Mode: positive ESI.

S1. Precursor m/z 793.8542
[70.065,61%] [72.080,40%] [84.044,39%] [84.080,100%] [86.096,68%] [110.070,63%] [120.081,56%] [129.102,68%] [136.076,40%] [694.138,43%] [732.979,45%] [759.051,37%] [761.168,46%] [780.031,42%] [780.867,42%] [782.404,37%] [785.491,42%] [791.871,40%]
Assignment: By mass alone: 86.096 C5H12N+, 84.080 C5H10N+, 72.080 C4H10N+, 70.065 C4H8N+. Often a marker: 86.096 (leucine or isoleucine immonium), 84.080 (lysine or pipecolate immonium), 70.065 (proline immonium); isomers are possible. The spectrum may be mixed. RT = 509 s Collision energy 15.

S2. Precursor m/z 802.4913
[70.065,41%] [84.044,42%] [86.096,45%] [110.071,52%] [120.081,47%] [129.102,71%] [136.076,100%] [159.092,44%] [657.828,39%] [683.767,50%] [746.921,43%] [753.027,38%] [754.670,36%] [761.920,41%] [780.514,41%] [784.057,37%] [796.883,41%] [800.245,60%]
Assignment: By mass alone: 86.096 C5H12N+, 70.065 C4H8N+. Often a marker: 86.096 (leucine or isoleucine immonium), 70.065 (proline immonium); isomers are possible. The spectrum may be mixed. RT = 510 s Collision energy 15.

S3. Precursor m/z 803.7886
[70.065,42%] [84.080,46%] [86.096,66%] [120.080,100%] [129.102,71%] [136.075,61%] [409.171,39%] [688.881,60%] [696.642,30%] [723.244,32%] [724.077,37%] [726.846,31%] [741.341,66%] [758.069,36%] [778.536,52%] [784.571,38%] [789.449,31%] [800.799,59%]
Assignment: By mass alone: 86.096 C5H12N+, 84.080 C5H10N+, 70.065 C4H8N+. Often a marker: 86.096 (leucine or isoleucine immonium), 84.080 (lysine or pipecolate immonium), 70.065 (proline immonium); isomers are possible. The spectrum may be mixed. RT = 515 s Collision energy 15.

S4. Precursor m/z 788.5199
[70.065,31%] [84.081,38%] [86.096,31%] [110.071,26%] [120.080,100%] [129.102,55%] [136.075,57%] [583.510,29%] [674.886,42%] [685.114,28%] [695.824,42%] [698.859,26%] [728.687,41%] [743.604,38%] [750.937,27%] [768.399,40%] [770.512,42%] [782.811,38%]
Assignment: Mass differences fit H2O to 770.512. By mass alone: 86.096 C5H12N+, 84.081 C5H10N+, 70.065 C4H8N+. Often a marker: 86.096 (leucine or isoleucine immonium), 84.081 (lysine or pipecolate immonium), 70.065 (proline immonium); isomers are possible. The spectrum may be mixed. RT = 519 s Collision energy 15.

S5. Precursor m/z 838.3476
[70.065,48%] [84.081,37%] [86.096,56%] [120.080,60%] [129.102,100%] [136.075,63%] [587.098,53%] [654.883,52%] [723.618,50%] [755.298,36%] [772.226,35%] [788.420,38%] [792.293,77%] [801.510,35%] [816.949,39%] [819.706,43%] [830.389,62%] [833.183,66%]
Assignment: By mass alone: 86.096 C5H12N+, 84.081 C5H10N+, 70.065 C4H8N+. Often a marker: 86.096 (leucine or isoleucine immonium), 84.081 (lysine or pipecolate immonium), 70.065 (proline immonium); isomers are possible. The spectrum may be mixed. RT = 520 s Collision energy 15.

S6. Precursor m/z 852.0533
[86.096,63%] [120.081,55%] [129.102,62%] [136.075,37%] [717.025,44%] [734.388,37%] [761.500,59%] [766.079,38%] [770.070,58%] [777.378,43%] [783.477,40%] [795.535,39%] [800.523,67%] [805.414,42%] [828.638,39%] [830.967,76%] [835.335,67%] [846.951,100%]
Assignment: By mass alone: 86.096 C5H12N+. Often a marker: 86.096 (leucine or isoleucine immonium); isomers are possible. The spectrum may be mixed. RT = 525 s Collision energy 15.

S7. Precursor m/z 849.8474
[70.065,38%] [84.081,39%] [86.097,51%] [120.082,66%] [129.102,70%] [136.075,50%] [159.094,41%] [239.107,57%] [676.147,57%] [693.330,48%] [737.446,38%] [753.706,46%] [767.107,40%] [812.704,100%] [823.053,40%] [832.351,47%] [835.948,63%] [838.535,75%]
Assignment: By mass alone: 86.097 C5H12N+, 84.081 C5H10N+, 70.065 C4H8N+. Often a marker: 86.097 (leucine or isoleucine immonium), 84.081 (lysine or pipecolate immonium), 70.065 (proline immonium); isomers are possible. The spectrum may be mixed. RT = 532 s Collision energy 15.

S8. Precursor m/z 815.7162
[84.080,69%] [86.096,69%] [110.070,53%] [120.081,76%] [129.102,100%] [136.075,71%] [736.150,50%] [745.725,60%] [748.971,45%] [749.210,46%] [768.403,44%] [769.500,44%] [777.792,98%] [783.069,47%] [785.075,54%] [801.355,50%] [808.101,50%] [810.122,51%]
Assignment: By mass alone: 86.096 C5H12N+, 84.080 C5H10N+. Often a marker: 86.096 (leucine or isoleucine immonium), 84.080 (lysine or pipecolate immonium); isomers are possible. The spectrum may be mixed. RT = 533 s Collision energy 15.

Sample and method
MS platform: Waters SYNAPT G2-S
